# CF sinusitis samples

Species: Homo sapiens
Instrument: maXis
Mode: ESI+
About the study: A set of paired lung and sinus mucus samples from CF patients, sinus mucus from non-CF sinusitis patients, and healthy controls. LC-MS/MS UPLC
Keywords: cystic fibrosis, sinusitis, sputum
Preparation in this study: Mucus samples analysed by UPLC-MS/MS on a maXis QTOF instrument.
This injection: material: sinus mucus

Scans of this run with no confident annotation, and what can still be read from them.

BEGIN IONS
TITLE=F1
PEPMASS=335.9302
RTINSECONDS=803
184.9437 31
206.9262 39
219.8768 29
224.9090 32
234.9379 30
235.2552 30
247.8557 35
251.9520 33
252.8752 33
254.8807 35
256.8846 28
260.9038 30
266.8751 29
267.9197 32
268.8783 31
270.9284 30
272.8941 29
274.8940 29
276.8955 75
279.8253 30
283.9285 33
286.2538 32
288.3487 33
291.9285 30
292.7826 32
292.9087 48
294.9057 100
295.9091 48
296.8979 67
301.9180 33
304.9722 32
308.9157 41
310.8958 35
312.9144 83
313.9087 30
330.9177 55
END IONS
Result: Likely inorganic or metal-containing ion. (p = 0.65)

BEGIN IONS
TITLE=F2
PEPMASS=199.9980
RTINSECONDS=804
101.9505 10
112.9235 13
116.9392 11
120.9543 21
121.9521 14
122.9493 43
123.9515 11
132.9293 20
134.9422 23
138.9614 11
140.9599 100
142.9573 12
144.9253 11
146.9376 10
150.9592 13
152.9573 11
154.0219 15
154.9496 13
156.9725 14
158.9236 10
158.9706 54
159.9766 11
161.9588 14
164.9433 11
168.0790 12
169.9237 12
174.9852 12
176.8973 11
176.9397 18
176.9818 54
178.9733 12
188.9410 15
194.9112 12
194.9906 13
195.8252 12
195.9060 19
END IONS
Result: Best ion formula, uncertain: C4H11NO2PS2+. Much of the strong signal is not assigned to this ion.

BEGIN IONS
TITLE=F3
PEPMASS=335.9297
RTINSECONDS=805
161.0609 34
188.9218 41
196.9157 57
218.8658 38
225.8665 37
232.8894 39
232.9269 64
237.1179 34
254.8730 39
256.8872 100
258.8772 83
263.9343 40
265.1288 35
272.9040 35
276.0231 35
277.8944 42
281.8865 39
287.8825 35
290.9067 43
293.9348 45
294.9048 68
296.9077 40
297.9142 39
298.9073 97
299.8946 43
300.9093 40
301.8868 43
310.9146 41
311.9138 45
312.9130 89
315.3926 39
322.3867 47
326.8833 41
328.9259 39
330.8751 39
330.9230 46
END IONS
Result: Likely inorganic or metal-containing ion. (p = 0.65)

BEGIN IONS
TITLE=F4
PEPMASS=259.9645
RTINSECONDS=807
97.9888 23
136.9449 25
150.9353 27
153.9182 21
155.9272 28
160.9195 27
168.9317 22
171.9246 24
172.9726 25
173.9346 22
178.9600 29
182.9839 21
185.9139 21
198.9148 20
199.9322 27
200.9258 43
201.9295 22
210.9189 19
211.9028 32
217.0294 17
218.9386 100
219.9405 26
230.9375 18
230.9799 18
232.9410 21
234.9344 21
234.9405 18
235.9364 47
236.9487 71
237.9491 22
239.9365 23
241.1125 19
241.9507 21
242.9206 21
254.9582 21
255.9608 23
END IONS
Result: Likely inorganic or metal-containing ion. (p = 0.65)

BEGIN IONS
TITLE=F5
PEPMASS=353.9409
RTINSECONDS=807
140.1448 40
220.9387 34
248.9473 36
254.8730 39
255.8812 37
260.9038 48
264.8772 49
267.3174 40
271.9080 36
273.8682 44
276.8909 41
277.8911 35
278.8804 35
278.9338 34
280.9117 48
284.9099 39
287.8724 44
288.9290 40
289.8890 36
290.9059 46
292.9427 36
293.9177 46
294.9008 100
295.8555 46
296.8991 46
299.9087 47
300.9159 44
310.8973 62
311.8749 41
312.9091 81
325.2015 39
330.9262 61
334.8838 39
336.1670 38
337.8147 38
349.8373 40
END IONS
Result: Likely inorganic or metal-containing ion. (p = 0.65)

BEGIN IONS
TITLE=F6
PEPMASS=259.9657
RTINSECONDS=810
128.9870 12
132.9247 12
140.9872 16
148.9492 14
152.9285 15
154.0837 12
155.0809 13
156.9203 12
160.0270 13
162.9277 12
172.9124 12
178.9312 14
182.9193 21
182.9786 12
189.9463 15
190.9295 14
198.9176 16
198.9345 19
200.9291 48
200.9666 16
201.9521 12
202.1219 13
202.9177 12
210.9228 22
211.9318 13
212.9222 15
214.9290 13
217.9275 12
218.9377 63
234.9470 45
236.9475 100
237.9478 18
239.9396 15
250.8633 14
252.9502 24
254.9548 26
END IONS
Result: Likely inorganic or metal-containing ion. (p = 0.65)

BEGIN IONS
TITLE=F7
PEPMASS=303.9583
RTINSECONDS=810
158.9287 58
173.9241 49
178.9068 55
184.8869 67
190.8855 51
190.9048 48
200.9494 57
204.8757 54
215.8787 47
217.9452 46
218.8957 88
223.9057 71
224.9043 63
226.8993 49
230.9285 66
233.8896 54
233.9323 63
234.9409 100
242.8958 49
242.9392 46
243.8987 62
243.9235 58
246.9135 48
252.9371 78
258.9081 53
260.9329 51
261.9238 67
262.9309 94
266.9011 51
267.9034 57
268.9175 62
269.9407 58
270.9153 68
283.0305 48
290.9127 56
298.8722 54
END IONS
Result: Likely inorganic or metal-containing ion. (p = 0.65)

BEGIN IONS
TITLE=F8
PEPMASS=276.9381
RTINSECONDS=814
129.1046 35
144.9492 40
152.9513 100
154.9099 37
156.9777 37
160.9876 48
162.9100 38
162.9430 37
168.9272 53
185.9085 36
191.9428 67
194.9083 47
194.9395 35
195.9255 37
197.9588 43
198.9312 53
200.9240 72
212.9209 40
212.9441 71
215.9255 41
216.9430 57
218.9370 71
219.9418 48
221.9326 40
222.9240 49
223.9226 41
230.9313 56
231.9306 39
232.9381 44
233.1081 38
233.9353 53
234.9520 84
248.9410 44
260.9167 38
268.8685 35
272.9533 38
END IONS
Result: Likely inorganic or metal-containing ion. (p = 0.65)

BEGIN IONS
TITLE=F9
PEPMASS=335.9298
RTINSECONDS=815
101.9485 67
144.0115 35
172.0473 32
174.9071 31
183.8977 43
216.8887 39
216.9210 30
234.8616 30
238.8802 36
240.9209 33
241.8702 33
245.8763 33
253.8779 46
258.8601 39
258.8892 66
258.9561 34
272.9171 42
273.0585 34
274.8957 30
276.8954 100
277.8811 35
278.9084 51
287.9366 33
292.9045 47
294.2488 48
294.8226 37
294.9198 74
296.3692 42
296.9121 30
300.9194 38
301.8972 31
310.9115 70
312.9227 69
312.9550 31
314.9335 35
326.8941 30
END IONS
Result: Likely inorganic or metal-containing ion. (p = 0.65)

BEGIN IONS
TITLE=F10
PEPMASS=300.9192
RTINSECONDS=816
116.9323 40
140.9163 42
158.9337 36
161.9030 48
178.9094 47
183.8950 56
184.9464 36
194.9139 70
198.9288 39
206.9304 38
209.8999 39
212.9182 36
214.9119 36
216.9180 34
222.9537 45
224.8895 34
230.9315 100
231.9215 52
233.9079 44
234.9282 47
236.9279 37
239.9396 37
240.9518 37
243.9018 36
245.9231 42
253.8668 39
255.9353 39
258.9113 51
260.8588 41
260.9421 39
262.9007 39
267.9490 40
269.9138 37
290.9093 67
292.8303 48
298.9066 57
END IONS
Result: Likely inorganic or metal-containing ion. (p = 0.65)

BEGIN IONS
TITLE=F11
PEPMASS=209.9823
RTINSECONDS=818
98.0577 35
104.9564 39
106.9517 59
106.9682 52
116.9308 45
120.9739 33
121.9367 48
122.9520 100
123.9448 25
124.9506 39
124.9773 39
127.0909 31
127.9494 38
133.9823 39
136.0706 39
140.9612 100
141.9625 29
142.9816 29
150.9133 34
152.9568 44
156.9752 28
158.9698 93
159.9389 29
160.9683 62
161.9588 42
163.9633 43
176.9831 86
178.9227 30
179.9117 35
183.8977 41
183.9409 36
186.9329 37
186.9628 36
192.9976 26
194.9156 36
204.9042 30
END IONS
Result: Likely inorganic or metal-containing ion. (p = 0.65)

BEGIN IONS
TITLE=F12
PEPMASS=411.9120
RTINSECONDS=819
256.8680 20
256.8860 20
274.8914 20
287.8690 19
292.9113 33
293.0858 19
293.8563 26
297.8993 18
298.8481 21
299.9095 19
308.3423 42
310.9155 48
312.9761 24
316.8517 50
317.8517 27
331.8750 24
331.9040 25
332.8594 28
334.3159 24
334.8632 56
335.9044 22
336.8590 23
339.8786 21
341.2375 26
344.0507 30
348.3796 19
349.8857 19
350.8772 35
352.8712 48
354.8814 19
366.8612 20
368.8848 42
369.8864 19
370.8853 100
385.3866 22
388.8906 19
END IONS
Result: Likely inorganic or metal-containing ion. (p = 0.65)

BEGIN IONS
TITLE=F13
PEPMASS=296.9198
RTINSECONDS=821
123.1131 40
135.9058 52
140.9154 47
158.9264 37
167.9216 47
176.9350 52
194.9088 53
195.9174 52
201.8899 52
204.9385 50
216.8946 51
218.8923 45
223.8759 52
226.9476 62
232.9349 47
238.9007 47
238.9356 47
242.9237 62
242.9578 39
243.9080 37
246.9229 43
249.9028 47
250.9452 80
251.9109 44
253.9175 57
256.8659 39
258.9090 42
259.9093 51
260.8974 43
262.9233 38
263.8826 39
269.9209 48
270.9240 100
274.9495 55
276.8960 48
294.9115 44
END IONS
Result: Likely inorganic or metal-containing ion. (p = 0.65)

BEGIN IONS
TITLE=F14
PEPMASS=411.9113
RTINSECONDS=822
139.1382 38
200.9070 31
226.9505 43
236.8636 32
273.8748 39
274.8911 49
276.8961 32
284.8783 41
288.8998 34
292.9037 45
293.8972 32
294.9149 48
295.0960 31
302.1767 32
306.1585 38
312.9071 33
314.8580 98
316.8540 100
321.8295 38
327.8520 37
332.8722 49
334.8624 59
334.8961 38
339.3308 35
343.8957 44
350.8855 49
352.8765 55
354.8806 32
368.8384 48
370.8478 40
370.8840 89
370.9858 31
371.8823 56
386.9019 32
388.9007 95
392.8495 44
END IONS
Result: Likely inorganic or metal-containing ion. (p = 0.65)

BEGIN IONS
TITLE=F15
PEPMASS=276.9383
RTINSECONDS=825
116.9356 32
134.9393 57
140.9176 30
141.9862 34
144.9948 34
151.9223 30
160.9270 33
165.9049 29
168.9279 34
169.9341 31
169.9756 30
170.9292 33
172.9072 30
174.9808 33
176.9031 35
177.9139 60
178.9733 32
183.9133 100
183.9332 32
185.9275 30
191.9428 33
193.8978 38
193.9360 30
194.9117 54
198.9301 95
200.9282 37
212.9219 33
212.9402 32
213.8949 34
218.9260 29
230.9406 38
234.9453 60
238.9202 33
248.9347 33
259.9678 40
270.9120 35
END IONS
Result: Likely inorganic or metal-containing ion. (p = 0.65)

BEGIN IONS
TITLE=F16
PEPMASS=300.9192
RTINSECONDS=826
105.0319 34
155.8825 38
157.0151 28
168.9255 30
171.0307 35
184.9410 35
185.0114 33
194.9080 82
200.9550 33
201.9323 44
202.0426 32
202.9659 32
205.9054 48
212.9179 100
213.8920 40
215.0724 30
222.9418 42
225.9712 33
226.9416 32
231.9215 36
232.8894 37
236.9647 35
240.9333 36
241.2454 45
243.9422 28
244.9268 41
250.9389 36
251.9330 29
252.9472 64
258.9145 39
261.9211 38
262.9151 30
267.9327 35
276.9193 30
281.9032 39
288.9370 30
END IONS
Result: Likely inorganic or metal-containing ion. (p = 0.65)
